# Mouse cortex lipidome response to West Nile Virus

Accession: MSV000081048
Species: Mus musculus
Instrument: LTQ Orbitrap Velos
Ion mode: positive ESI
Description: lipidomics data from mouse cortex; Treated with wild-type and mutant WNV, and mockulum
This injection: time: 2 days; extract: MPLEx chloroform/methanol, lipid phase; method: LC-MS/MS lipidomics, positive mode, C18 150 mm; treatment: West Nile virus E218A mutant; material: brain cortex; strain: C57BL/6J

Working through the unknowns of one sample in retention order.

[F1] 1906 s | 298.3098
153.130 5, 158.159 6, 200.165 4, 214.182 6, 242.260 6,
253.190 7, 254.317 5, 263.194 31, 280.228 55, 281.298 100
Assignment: Ion formula probably C19H40NO+. This scan alone may not settle the call.

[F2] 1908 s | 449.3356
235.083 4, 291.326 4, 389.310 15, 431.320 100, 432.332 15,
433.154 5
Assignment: Ion formula probably C26H45N2O4+.

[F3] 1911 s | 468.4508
142.159 18 <C9H20N+>, 172.169 13 <C10H22NO+>, 313.321 100 <C19H41N2O+>, 339.300 8 <C20H39N2O2+>
Assignment: Ion formula probably C28H58N3O2+. Likely class: Carboxylic acids and derivatives.

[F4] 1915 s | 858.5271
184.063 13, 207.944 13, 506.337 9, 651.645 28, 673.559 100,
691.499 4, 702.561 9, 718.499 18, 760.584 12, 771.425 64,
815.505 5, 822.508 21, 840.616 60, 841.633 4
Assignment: The ion is C46H78NNaO10P+. This scan alone may not settle the call.

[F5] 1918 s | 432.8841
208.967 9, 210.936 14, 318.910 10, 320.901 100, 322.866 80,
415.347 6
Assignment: Likely inorganic or metal-containing ion. This scan alone may not settle the call.

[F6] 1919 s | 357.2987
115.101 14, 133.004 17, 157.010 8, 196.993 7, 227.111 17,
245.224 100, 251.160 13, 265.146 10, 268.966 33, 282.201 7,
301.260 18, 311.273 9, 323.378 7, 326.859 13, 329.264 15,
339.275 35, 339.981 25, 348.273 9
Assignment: Ion formula probably C21H41O4+. This scan alone may not settle the call. Much of the strong signal is not assigned to this ion.

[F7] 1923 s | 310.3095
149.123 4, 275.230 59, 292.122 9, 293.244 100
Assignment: Ion formula probably C20H40NO+. Much of the strong signal is not assigned to this ion.

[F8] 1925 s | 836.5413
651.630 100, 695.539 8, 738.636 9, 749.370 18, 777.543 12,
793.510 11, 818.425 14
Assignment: The ion is C46H79NO10P+. This scan alone may not settle the call. Much of the strong signal is not assigned to this ion.

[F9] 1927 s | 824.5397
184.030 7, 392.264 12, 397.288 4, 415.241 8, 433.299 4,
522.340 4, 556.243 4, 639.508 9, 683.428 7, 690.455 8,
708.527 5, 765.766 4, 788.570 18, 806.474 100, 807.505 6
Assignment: The ion is C45H79NO10P+. This scan alone may not settle the call. Much of the strong signal is not assigned to this ion.

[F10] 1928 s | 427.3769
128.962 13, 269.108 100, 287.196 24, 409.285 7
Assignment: The ion is C26H51O4+. This scan alone may not settle the call. Much of the strong signal is not assigned to this ion.

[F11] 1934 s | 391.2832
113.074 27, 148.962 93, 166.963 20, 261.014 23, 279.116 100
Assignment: Ion formula probably C24H39O4+. This scan alone may not settle the call. Much of the strong signal is not assigned to this ion.

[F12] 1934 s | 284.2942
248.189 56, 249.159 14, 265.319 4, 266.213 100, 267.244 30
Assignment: Ion formula probably C18H38NO+. Much of the strong signal is not assigned to this ion.

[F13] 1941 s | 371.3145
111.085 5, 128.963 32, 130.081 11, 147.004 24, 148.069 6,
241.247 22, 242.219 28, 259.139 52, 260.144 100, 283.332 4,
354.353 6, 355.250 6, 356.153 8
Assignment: The ion is C22H43O4+. This scan alone may not settle the call. Much of the strong signal is not assigned to this ion.

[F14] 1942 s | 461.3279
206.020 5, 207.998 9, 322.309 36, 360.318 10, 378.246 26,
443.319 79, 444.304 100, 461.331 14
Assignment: Losses from the precursor: NH3 to 444.304, H2O to 443.319.

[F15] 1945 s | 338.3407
95.085 14 <C7H11+>, 97.101 19 <C7H13+>, 100.076 8 <C5H10NO+>, 109.101 13 <C8H13+>, 111.117 13 <C8H15+>,
114.091 14 <C6H12NO+>, 121.101 12 <C9H13+>, 123.117 7 <C9H15+>, 125.096 7 <C8H13O+>, 128.107 11 <C7H14NO+>,
135.117 17 <C10H15+>, 142.122 8 <C8H16NO+>, 149.132 15 <C11H17+>, 163.148 10 <C12H19+>, 247.242 38,
265.252 34 <C18H33O+ (loss of C4H11N)>, 282.279 100 <C18H36NO+ (loss of C4H8)>, 338.341 27 <precursor>
Assignment: C22H44NO+; most likely C22H43NO as [M+H]+. No structure assigned.
Chance of each structure for C22H43NO [M+H]+: N-tert-butyloctadec-9-enamide, CCCCCCCCC=CCCCCCCCC(=O)NC(C)(C)C: 12%; other: 88%

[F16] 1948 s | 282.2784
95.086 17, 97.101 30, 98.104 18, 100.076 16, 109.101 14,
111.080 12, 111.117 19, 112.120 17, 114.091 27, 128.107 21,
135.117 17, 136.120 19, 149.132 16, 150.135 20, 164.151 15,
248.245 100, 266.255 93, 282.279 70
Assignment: The ion is C18H36NO+. Much of the strong signal is not assigned to this ion.

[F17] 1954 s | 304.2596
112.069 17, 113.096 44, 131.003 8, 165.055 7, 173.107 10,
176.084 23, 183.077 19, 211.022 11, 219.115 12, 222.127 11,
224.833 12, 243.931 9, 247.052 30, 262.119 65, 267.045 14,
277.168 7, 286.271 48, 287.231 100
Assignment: The ion is C18H35NNaO+. This ion alone may not settle the call. Much of the strong signal is not assigned to this ion.

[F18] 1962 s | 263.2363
95.086 14 <C7H11+>, 107.086 2 <C8H11+>, 109.101 12 <C8H13+>, 121.101 5 <C9H13+>, 123.117 9 <C9H15+>,
133.101 4 <C10H13+>, 135.117 4 <C10H15+>, 137.132 5 <C10H17+>, 147.117 4 <C11H15+>, 149.132 4 <C11H17+>,
151.148 4 <C11H19+>, 161.132 4 <C12H17+>, 163.148 4 <C12H19+>, 165.163 4 <C12H21+ (loss of C6H10O)>, 175.148 3 <C13H19+ (loss of C5H12O)>,
189.163 2 <C14H21+ (loss of C4H10O)>, 245.226 22 <C18H29+ (loss of H2O)>, 263.237 100 <precursor>
Assignment: Probably FA 18:2, C18H32O2, as [M+H-H2O]+.

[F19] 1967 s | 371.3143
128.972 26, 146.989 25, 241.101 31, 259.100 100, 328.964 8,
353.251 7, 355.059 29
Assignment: The ion is C22H43O4+. This scan alone may not settle the call. Much of the strong signal is not assigned to this ion.

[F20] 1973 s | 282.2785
95.085 10 <C7H11+>, 97.101 16 <C7H13+>, 100.076 7 <C5H10NO+>, 109.101 9 <C8H13+>, 111.117 12 <C8H15+>,
114.091 13 <C6H12NO+>, 121.101 8 <C9H13+>, 123.117 6 <C9H15+>, 125.096 6 <C8H13O+>, 128.107 10 <C7H14NO+>,
135.117 13 <C10H15+>, 142.122 7 <C8H16NO+>, 149.132 12 <C11H17+>, 163.148 8, 177.164 6,
247.242 37 <C18H31+ (loss of H2O + NH3)>, 265.252 32 <C18H33O+ (loss of NH3)>, 282.279 100 <precursor>
Assignment: Tentatively the lipid FA 18:1 amide (C18H35NO, [M+H]+).

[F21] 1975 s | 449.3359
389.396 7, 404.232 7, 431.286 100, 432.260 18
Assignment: Ion formula probably C26H45N2O4+. This scan alone may not settle the call. Much of the strong signal is not assigned to this ion.

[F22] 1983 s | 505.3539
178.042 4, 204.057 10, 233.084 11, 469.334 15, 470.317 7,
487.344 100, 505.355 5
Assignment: Losses from the precursor: H2O to 487.344, 2 H2O to 469.334. Tentative formulas, best first: C28H49N4O2S+ (97% of fragment height); C31H45N4O2+ (97% of fragment height); C30H50ClN2O2+ (100% of fragment height).

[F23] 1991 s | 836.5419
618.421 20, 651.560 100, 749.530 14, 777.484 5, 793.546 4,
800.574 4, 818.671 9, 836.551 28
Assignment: The ion is C46H79NO10P+. This scan alone may not settle the call.

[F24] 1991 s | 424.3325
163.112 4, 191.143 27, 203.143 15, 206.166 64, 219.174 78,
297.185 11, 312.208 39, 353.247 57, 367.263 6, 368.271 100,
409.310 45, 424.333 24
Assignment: Losses from the precursor: C4H8 to 368.271. Tentative formulas, best first: C25H47NO2P+ (100% of fragment height); C27H42N3O+ (95% of fragment height).

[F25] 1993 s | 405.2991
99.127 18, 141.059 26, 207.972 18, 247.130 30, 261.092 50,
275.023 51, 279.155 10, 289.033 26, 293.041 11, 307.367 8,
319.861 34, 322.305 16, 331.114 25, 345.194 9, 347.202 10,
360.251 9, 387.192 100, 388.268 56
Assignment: Ion formula probably C25H41O4+. This scan alone may not settle the call. Much of the strong signal is not assigned to this ion.
